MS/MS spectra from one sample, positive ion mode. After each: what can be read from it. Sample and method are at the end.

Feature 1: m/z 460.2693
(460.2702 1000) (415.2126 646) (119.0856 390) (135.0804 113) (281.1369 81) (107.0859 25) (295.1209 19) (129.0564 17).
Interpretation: Best ion formula, uncertain: C26H38NO6+. RT 0.5 min.
Assigned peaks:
- 460.2702 C26H38NO6+ precursor
- 415.2126 C24H31O6+ loss of C2H7N
- 135.0804 C9H11O+
- 119.0856 C9H11+

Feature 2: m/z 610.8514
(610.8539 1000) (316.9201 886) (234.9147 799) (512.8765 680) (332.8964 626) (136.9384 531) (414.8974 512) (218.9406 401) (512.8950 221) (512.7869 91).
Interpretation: Reads as inorganic or metal-containing ion. RT 0.4 min.

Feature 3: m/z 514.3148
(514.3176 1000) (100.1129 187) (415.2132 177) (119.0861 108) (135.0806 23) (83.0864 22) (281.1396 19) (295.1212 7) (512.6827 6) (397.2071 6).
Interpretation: Ranked ion formulas (unconfirmed): C30H44NO6+ (score 0.28, explains 88%). Low-mass fragments fit 119.0861 C9H11+, 100.1129 C6H14N+, 83.0864 C6H11+. RT 0.5 min.

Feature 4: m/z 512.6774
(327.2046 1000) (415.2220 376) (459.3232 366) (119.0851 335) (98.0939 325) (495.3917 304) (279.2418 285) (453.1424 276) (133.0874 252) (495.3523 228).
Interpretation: Low-mass fragments fit 119.0851 C9H11+. RT 0.6 min.

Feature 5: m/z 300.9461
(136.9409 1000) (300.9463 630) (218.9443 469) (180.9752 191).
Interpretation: Reads as inorganic or metal-containing ion. RT 0.4 min.

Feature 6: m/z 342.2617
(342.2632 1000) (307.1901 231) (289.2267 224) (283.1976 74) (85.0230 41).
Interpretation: Best ion formula, uncertain: C19H36NO4+. This scan alone may not settle the call. RT 0.6 min.

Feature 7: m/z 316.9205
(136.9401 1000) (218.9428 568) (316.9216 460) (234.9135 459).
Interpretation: Reads as salt cluster ion (C4H9O8PNaK2+). RT 0.4 min.

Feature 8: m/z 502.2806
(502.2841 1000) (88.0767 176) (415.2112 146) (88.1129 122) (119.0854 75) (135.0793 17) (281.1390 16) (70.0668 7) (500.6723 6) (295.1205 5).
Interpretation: Ranked ion formulas (unconfirmed): C28H40NO7+ (score 0.80, explains 85%). If C28H40NO7+: assigned ions: 415.2112 C24H31O6+, 281.1390 C15H21O5+, 119.0854 C9H11+, 88.1129 C5H14N+, 88.0767 C4H10NO+. RT 0.5 min.

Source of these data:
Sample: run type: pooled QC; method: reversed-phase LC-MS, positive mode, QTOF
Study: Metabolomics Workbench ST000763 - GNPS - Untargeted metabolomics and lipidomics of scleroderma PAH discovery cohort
